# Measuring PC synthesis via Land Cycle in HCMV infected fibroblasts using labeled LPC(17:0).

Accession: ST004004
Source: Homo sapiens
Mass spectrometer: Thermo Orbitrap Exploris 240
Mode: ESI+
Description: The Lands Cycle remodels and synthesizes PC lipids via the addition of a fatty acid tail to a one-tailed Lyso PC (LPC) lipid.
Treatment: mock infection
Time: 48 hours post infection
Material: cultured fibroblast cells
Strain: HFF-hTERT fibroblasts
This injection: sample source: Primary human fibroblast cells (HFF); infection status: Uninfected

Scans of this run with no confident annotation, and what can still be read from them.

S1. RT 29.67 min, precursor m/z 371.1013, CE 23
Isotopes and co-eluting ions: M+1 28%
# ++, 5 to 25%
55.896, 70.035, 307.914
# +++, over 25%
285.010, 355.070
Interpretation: Reads as siloxane background ion. This scan alone may not settle the call. Estimated probability 0.93.

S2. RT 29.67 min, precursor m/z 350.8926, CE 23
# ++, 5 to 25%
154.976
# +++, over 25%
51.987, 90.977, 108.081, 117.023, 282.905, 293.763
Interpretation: Reads as inorganic or metal-containing ion. Estimated probability 0.65.

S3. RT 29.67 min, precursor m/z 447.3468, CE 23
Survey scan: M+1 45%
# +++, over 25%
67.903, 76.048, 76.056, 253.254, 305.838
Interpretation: Tentative composition C28H47O4+. Some main peaks are unassigned, so the spectrum may be mixed.

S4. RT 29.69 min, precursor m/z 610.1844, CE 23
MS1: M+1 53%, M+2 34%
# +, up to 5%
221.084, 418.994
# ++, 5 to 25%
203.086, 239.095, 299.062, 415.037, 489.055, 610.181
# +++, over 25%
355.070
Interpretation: Reads as siloxane background ion. Estimated probability 0.95.

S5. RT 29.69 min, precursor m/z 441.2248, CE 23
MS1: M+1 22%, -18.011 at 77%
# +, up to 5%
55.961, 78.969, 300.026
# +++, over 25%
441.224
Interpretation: Tentative composition C24H34NaO6+. This ion alone may not settle the call.

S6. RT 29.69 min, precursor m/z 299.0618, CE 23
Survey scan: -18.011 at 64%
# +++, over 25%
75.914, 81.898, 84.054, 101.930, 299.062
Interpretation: Reads as inorganic or metal-containing ion. Estimated probability 0.65.

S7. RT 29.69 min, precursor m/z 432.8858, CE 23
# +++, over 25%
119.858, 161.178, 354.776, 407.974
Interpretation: Reads as inorganic or metal-containing ion. Estimated probability 0.65.

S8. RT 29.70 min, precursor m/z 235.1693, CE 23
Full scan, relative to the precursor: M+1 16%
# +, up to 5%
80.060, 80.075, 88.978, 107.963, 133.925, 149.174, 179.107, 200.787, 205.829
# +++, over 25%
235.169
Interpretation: Likely formula C15H22O2 ([M+H]+, ion C15H23O2+).

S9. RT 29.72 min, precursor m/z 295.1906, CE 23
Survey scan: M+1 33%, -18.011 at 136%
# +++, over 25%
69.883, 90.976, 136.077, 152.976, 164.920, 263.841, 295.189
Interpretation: Tentative composition C17H27O4+. This ion alone may not settle the call. Some main peaks are unassigned, so the spectrum may be mixed.

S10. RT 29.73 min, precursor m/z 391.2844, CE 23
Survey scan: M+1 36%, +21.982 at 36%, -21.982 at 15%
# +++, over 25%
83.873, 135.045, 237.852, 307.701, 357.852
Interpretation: Tentative composition C24H39O4+. Some main peaks are unassigned, so the spectrum may be mixed.

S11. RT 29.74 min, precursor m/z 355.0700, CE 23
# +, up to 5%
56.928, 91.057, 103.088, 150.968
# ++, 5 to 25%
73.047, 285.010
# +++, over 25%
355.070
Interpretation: Reads as siloxane background ion. Estimated probability 0.95.

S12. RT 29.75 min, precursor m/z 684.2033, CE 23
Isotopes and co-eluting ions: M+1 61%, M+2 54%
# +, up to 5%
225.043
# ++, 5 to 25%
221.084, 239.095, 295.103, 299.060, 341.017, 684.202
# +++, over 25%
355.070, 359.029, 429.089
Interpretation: Reads as siloxane background ion. Estimated probability 0.95.

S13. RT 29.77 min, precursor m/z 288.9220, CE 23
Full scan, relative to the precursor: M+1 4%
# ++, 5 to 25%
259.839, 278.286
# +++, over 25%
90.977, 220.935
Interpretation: Reads as inorganic or metal-containing ion. Estimated probability 0.65.

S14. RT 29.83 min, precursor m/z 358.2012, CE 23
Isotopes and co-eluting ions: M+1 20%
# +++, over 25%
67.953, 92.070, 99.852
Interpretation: The ion is C21H28NO4+.

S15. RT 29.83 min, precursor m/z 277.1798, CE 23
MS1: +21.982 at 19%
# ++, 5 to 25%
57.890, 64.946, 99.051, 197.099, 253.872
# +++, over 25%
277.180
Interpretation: Tentative composition C17H25O3+. This scan alone may not settle the call.

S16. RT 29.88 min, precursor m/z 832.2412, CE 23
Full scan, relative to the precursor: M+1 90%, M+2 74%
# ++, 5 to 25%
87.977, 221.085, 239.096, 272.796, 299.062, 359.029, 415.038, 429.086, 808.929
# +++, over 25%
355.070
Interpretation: Reads as siloxane background ion. Estimated probability 0.95.

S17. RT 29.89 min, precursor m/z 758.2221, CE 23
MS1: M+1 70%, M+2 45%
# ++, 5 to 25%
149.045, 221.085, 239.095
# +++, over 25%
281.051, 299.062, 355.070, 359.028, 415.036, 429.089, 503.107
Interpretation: Not annotated.

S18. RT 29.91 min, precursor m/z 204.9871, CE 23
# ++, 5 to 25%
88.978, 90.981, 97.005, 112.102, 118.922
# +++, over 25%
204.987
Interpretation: Reads as inorganic or metal-containing ion. Estimated probability 0.65. The spectrum may be mixed.

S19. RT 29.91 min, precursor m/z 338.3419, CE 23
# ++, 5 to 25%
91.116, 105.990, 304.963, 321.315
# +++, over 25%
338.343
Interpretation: Tentative composition C22H44NO+.

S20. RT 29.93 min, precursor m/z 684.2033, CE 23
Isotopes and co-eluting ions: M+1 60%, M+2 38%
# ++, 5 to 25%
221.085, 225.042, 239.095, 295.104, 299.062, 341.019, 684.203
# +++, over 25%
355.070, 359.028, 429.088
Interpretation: Reads as siloxane background ion. Estimated probability 0.95.

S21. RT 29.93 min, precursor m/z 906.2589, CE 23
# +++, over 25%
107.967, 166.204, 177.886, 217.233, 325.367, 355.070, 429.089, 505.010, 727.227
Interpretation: Reads as siloxane background ion. This scan alone may not settle the call. Estimated probability 0.93.

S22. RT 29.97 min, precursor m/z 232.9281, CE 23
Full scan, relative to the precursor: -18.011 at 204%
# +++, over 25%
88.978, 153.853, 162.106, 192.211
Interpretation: Tentative composition C5H3ClNaO5S+. This ion alone may not settle the call.

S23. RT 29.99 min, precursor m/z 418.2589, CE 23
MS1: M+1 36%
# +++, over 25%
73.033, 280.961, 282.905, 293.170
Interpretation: Tentative composition C24H36NO5+. This ion alone may not settle the call. Some main peaks are unassigned, so the spectrum may be mixed.
